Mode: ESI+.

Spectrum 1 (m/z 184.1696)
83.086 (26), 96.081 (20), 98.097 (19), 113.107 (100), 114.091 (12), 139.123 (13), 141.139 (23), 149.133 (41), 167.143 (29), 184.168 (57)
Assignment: Composition C11H22NO+; not identified further. Estimated probability 0.98. Retention 8.1 min.
Peaks: 184.168 C11H22NO+ precursor; 167.143 C11H19O+ (loss of NH3); 149.133 C11H17+ (loss of H2O + NH3); 114.091 C6H12NO+ (loss of C5H10); 98.097 C6H12N+ (loss of C5H10O); 96.081 C6H10N+ (loss of C5H12O); 83.086 C6H11+

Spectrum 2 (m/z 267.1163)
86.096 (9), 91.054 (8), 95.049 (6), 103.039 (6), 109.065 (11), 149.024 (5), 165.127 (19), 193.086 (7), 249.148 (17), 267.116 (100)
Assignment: C13H19N2O2S+; most likely C13H18N2O2S as [M+H]+. No structure assigned. Class: Benzene and substituted derivatives. A better scan would help confirm this. Estimated probability 0.91. Retention 8.2 min.
Peaks: 267.116 C13H19N2O2S+ precursor; 165.127 C11H17O+; 109.065 C7H9O+; 95.049 C6H7O+; 91.054 C7H7+; 86.096 C5H12N+
Candidates for C13H18N2O2S [M+H]+, with the chance of each: Cc1ccc(S(=O)(=O)N=CN2CCCCC2)cc1 (0.12); other (0.88)

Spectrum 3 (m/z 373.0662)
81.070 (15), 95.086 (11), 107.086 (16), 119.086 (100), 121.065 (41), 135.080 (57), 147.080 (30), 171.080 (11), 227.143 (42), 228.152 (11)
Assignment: Fragments with one fitting formula: 147.080 C10H11O+, 135.080 C9H11O+, 121.065 C8H9O+, 119.086 C9H11+, 107.086 C8H11+, 95.086 C7H11+, 81.070 C6H9+. Retention 8.2 min.

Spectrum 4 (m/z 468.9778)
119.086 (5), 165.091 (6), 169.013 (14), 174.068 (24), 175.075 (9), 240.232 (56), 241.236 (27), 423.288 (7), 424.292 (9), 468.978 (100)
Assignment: Fragments with one fitting formula: 165.091 C10H13O2+, 119.086 C9H11+. Retention 8.3 min.

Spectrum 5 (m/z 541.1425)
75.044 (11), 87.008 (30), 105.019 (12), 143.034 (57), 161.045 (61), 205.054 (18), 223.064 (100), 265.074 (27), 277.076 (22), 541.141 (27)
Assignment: Fragments with one fitting formula: 161.045 C6H9O5+, 143.034 C6H7O4+, 105.019 C3H5O4+, 87.008 C3H3O3+, 75.044 C3H7O2+. Formula candidates: C30H25N2O6S+ (score 0.28, explains 98%). Retention 8.1 min.

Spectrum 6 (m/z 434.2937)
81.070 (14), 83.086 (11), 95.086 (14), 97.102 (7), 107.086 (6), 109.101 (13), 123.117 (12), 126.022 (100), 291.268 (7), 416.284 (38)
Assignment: A weak lead: FA 20:1;O amide of taurine, C22H43NO5S, [M+H]+. Estimated probability 0.78. Retention 8.2 min.
Peaks: 416.284 C22H42NO4S+ (loss of H2O); 291.268 C20H35O+; 126.022 C2H8NO3S+; 123.117 C9H15+; 109.101 C8H13+; 107.086 C8H11+; 97.102 C7H13+; 95.086 C7H11+; 83.086 C6H11+; 81.070 C6H9+

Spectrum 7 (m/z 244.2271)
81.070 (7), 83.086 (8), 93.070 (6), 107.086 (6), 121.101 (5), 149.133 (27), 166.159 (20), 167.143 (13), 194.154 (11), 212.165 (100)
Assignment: Composition C14H30NO2+; not identified further. Much of the strong signal is not assigned to this ion. Retention 8.2 min.

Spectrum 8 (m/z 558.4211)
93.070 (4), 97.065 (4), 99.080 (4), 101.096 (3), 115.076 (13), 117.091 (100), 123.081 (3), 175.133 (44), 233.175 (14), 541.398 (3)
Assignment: Tentatively PPG (9), CC(O)COC(C)COC(C)COC(C)COC(C)COC(C)COC(C)COC(C)COC(C)CO (C27H56O10, [M+NH4]+). Class: Organooxygen compounds. Estimated probability 0.64. Retention 8.3 min.
Peaks: 233.175 C12H25O4+; 175.133 C9H19O3+; 117.091 C6H13O2+; 115.076 C6H11O2+; 99.080 C6H11O+
Candidates for C27H56O10 [M+NH4]+, with the chance of each: PPG (9), CC(O)COC(C)COC(C)COC(C)COC(C)COC(C)COC(C)COC(C)COC(C)CO (0.64); other (0.36)

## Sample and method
Source given for the study: Ocean Environmental Samples
MS platform: Q Exactive
Sample metadata: method: Q Exactive LC-MS
Dataset: 220420 PlumesBlooms EnvMetabOrbi
Keywords: Ocean
